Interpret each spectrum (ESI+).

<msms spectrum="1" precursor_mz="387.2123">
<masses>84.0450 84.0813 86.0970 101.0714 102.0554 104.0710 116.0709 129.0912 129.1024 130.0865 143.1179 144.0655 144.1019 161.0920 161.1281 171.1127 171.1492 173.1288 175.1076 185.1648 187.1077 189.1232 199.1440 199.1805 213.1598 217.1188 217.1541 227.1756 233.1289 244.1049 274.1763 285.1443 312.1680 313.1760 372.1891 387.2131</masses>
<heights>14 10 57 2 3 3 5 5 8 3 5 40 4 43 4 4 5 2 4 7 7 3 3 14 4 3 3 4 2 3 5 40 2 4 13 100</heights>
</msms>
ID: Candidate ion formulas, none certain: C18H31N2O7+ 0.73. Top candidate: [M+H]+ of C18H30N2O7. Under C18H31N2O7+: fragment formulas: 313.1760 C15H25N2O5+, 285.1443 C13H21N2O5+, 227.1756 C12H23N2O2+, 217.1541 C10H21N2O3+, 217.1188 C9H17N2O4+, 213.1598 C11H21N2O2+, 199.1805 C11H23N2O+, 199.1440 C10H19N2O2+, 189.1232 C8H17N2O3+, 187.1077 C8H15N2O3+, 185.1648 C10H21N2O+, 175.1076 C7H15N2O3+, 171.1492 C9H19N2O+, 171.1127 C8H15N2O2+, 161.1281 C7H17N2O2+, 161.0920 C6H13N2O3+, 144.1019 C7H14NO2+, 144.0655 C6H10NO3+, 143.1179 C7H15N2O+, 130.0865 C6H12NO2+, 129.1024 C6H13N2O+, 129.0912 C7H13O2+, 116.0709 C5H10NO2+, 104.0710 C4H10NO2+, 102.0554 C4H8NO2+, 101.0714 C4H9N2O+, 86.0970 C5H12N+, 84.0813 C5H10N+, 84.0450 C4H6NO+. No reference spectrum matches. Elutes at 3.4 min.

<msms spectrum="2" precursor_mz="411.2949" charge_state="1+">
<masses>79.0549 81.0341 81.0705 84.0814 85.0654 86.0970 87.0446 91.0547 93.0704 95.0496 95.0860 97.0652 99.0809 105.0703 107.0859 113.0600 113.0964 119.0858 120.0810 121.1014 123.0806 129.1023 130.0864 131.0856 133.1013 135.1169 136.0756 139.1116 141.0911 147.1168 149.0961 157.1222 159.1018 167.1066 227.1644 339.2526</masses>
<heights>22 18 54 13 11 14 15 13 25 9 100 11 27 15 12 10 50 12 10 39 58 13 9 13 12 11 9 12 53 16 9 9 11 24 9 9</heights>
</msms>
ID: Fragments with one fitting formula: 159.1018 C8H15O3+, 157.1222 C9H17O2+, 149.0961 C10H13O+, 147.1168 C11H15+, 141.0911 C8H13O2+, 139.1116 C9H15O+, 136.0756 C8H10NO+, 135.1169 C10H15+, 131.0856 C10H11+, 130.0864 C6H12NO2+, 129.1023 C6H13N2O+, 120.0810 C8H10N+, 119.0858 C9H11+, 113.0964 C7H13O+, 113.0600 C6H9O2+, 107.0859 C8H11+, 105.0703 C8H9+, 99.0809 C6H11O+, 97.0652 C6H9O+, 95.0860 C7H11+, 95.0496 C6H7O+, 93.0704 C7H9+, 91.0547 C7H7+, 87.0446 C4H7O2+, 86.0970 C5H12N+, 84.0814 C5H10N+, 81.0705 C6H9+, 81.0341 C5H5O+. No confident formula. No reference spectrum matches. Elutes at 3.7 min.

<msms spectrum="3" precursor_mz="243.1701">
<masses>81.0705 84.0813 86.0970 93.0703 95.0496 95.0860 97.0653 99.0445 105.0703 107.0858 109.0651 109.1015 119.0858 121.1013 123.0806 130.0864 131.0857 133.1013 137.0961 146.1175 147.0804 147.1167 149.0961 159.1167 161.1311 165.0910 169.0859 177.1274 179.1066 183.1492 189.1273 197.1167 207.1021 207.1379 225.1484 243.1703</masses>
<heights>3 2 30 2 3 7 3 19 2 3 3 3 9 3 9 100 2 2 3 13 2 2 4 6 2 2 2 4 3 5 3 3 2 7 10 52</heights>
<annotation>"" "" "C5H12N+" "" "" "C7H11+" "" "C5H7O2+" "" "" "" "" "C9H11+" "" "" "C6H12NO2+" "" "" "" "C7H16NO2+ (C5H7NO lost)" "" "" "" "" "" "" "" "" "" "C10H19N2O+ (C2H4O2 lost)" "" "" "" "" "" "C12H23N2O3+ (precursor)"</annotation>
</msms>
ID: Ion C12H23N2O3+, likely [M+H]+ of C12H22N2O3; structure open. Likely class: Carboxylic acids and derivatives. Elutes at 3.8 min.

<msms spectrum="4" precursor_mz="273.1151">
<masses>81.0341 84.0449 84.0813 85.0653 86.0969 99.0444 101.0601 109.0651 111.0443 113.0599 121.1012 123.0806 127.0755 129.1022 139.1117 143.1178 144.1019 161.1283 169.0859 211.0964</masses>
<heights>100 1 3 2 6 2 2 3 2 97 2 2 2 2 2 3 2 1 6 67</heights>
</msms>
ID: Fragments with one fitting formula: 113.0599 C6H9O2+, 81.0341 C5H5O+. Candidate ion formulas, none certain: C13H21O4S+ 0.29. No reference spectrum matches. Elutes at 3.8 min.

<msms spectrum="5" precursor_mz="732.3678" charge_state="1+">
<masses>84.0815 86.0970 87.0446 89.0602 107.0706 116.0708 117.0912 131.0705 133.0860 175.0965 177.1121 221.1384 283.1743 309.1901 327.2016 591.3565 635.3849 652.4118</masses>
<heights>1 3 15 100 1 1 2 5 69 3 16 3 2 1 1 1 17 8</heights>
<annotation>"" "" "C4H7O2+" "C4H9O2+" "" "" "" "C6H11O3+" "" "" "C8H17O4+" "" "" "" "" "" "C28H59O15+ (H3NO3S lost)" ""</annotation>
</msms>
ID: [M+NH4]+ of C28H58O18S; best candidate, uncertain: O=S(=O)(O)OCCOCCOCCOCCOCCOCCOCCOCCOCCOCCOCCOCCOCCOCCO. Elutes at 4.4 min.
Possible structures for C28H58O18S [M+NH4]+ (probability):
- O=S(=O)(O)OCCOCCOCCOCCOCCOCCOCCOCCOCCOCCOCCOCCOCCOCCO (68%)
- none of these (32%)

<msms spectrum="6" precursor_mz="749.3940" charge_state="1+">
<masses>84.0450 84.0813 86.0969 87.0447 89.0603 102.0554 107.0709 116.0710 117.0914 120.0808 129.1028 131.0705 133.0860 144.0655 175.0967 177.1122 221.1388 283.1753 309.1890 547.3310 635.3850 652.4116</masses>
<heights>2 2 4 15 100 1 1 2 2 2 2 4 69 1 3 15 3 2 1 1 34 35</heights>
<annotation>"" "" "" "C4H7O2+" "C4H9O2+" "" "" "" "" "" "" "" "" "" "" "C8H17O4+" "" "" "" "" "" ""</annotation>
</msms>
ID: Tentative composition C28H65N2O18S+. Another ion of the same compound would help confirm this. Elutes at 4.4 min.

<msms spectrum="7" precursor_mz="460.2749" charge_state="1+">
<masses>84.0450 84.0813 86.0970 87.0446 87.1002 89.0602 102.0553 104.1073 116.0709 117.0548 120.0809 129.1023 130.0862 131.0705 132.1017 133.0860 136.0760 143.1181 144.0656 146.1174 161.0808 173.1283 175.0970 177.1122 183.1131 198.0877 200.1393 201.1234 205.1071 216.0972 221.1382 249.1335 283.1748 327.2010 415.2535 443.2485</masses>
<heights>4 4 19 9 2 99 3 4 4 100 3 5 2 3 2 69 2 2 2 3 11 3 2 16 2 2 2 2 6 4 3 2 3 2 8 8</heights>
<annotation>"" "" "" "C4H7O2+" "" "C4H9O2+ (piece *CCOCCO)" "" "" "" "C5H9O3+" "" "" "" "" "" "" "" "" "" "" "C7H13O4+" "" "" "C8H17O4+ (piece *CCOCCOCCOCCO)" "" "" "" "" "C9H17O5+" "" "" "" "" "" "C18H39O10+ (CH3NO lost)" "C19H39O11+ (NH3 lost)"</annotation>
</msms>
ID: Likely COC(=O)COCCOCCOCCOCCOCCOCCOCCOCCO (C19H38O11, [M+NH4]+). Likely class: Carboxylic acids and derivatives. Elutes at 4.5 min.
Possible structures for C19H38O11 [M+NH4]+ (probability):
- COC(=O)COCCOCCOCCOCCOCCOCCOCCOCCO (71%)
- O=C(O)CCOCCOCCOCCOCCOCCOCCOCCOCCO (5%)
- none of these (24%)

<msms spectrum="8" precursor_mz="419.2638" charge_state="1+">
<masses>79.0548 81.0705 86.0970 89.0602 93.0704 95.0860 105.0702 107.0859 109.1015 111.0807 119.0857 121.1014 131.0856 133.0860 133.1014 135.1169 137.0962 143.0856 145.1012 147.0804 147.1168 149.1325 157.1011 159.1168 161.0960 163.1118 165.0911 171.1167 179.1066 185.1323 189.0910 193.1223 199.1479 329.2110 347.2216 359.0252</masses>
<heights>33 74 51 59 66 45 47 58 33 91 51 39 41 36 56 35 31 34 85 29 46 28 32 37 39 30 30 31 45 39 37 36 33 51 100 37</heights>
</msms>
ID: Fragments with one fitting formula: 171.1167 C13H15+, 163.1118 C11H15O+, 161.0960 C11H13O+, 159.1168 C12H15+, 157.1011 C12H13+, 149.1325 C11H17+, 147.1168 C11H15+, 147.0804 C10H11O+, 143.0856 C11H11+, 137.0962 C9H13O+, 135.1169 C10H15+, 131.0856 C10H11+, 119.0857 C9H11+, 111.0807 C7H11O+, 109.1015 C8H13+, 107.0859 C8H11+, 105.0702 C8H9+, 95.0860 C7H11+, 93.0704 C7H9+, 89.0602 C4H9O2+, 86.0970 C5H12N+, 79.0548 C6H7+. Commonly read as 89.0602 (polyethylene glycol unit), 86.0970 (leucine or isoleucine immonium), though other structures fit. No confident formula. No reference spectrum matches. Elutes at 4.5 min.

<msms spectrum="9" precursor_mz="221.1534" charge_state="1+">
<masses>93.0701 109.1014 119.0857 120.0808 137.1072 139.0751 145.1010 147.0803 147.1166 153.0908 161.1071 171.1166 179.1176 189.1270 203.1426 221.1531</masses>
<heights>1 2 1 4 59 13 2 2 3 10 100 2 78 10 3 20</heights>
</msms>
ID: Tentative composition C14H21O2+. Some main peaks are unassigned, so the spectrum may be mixed. Elutes at 4.6 min.

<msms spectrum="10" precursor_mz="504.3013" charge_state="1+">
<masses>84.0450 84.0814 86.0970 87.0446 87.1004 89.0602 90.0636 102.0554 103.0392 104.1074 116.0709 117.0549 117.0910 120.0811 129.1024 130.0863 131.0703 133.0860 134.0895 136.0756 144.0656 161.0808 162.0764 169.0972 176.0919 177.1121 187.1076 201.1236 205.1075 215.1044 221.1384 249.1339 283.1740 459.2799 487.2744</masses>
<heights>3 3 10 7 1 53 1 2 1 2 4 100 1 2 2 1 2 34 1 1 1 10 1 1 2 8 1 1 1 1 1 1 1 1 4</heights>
<annotation>"" "" "" "C4H7O2+" "" "C4H9O2+ (piece *CCOCCO)" "" "" "" "" "" "C5H9O3+" "" "" "" "" "" "" "" "" "" "C7H13O4+" "" "" "" "C8H17O4+ (piece *CCOCCOCCOCCO)" "" "" "" "" "" "" "" "" "C21H43O12+ (NH3 lost)"</annotation>
</msms>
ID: Likely COC(=O)COCCOCCOCCOCCOCCOCCOCCOCCOCCO (C21H42O12, [M+NH4]+). Elutes at 4.7 min.
Possible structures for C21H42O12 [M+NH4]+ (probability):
- COC(=O)COCCOCCOCCOCCOCCOCCOCCOCCOCCO (77%)
- none of these (23%)

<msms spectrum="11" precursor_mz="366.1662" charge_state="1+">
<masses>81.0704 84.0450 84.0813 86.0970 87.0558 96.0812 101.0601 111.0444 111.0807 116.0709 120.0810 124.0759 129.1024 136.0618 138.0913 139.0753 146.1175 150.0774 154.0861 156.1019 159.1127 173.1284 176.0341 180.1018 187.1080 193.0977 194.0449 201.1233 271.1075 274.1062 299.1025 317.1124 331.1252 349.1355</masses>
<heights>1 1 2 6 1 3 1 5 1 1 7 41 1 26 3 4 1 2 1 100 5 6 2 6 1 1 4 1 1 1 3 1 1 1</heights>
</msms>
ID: Fragments with one fitting formula: 173.1284 C8H17N2O2+, 159.1127 C7H15N2O2+, 156.1019 C8H14NO2+, 136.0618 C5H6N5+, 124.0759 C7H10NO+, 120.0810 C8H10N+, 111.0444 C6H7O2+, 86.0970 C5H12N+. Commonly read as 136.0618 (protonated adenine), though other structures fit. Candidate ion formulas, none certain: C17H24N3O6+ 0.10. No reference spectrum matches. Elutes at 4.8 min.

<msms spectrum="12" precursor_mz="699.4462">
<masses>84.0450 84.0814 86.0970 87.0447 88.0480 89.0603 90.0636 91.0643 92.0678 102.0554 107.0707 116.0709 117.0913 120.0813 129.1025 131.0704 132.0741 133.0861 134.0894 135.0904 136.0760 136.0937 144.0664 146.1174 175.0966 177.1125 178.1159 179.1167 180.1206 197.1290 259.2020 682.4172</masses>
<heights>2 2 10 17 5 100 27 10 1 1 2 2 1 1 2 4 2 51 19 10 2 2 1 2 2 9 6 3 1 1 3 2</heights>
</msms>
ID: Fragments with one fitting formula: 89.0603 C4H9O2+, 87.0447 C4H7O2+, 86.0970 C5H12N+. Commonly read as 89.0603 (polyethylene glycol unit), though other structures fit. No confident formula. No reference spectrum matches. Elutes at 4.8 min.

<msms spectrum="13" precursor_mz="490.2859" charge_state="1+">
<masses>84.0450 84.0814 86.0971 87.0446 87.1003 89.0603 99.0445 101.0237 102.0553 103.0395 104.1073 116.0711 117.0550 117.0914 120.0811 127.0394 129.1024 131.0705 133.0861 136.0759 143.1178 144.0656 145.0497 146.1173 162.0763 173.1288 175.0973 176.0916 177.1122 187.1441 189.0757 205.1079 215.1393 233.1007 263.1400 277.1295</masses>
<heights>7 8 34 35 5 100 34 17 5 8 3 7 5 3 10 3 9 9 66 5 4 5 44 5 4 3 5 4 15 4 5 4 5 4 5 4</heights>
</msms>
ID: Fragments with one fitting formula: 145.0497 C6H9O4+, 131.0705 C6H11O3+, 129.1024 C6H13N2O+, 120.0811 C8H10N+, 116.0711 C5H10NO2+, 103.0395 C4H7O3+, 102.0553 C4H8NO2+, 101.0237 C4H5O3+, 99.0445 C5H7O2+, 89.0603 C4H9O2+, 87.0446 C4H7O2+. Commonly read as 89.0603 (polyethylene glycol unit), though other structures fit. No confident formula. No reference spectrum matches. Elutes at 4.9 min.

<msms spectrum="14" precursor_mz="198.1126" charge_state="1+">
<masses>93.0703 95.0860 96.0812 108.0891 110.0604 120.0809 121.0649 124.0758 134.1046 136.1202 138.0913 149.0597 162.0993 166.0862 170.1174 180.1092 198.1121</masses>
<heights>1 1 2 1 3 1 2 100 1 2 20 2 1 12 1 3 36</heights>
<annotation>"" "" "" "" "" "" "" "C7H10NO+ (C3H6O2 lost)" "" "" "C8H12NO+ (C2H4O2 lost)" "" "" "C9H12NO2+ (CH4O lost)" "" "" "C10H16NO3+ (precursor)"</annotation>
</msms>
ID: Ion C10H16NO3+, likely [M+H]+ of C10H15NO3; structure open. Elutes at 4.9 min.

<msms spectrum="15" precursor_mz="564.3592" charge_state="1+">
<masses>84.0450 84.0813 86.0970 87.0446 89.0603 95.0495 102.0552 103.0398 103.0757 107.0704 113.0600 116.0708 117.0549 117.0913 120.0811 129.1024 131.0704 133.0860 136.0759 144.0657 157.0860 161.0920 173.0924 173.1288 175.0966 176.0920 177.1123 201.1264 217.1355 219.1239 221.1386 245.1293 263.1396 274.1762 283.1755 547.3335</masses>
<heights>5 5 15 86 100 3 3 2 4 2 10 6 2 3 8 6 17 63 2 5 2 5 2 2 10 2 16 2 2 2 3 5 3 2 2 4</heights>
<annotation>"" "" "" "C4H7O2+" "C4H9O2+ (piece *CCOCCO)" "" "" "" "" "" "C6H9O2+" "" "" "" "" "" "C6H11O3+" "" "" "" "" "" "" "" "C8H15O4+" "" "C8H17O4+ (piece *CCOCCOCCOCCO)" "" "" "" "" "" "" "" "" ""</annotation>
</msms>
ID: Likely dodecaethylene glycol, OCCOCCOCCOCCOCCOCCOCCOCCOCCOCCOCCOCCO (C24H50O13, [M+NH4]+). Likely class: Organooxygen compounds. Elutes at 5.0 min.
Possible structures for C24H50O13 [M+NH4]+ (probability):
- dodecaethylene glycol, OCCOCCOCCOCCOCCOCCOCCOCCOCCOCCOCCOCCO (83%)
- none of these (17%)

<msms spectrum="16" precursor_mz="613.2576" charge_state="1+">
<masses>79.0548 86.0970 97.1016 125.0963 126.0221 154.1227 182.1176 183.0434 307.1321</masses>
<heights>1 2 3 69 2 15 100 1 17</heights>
<annotation>"" "" "" "C8H13O+" "" "C9H16NO+" "C10H16NO2+" "" ""</annotation>
</msms>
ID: Tentative composition C24H45N4O10S2+. Another ion of the same compound would help confirm this. Elutes at 5.1 min.

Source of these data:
Source given for the study: environmental samples
MS platform: Q Exactive
Method: positive mode
Material: seawater dissolved organic matter
Extract: PPL solid-phase extraction
Dataset: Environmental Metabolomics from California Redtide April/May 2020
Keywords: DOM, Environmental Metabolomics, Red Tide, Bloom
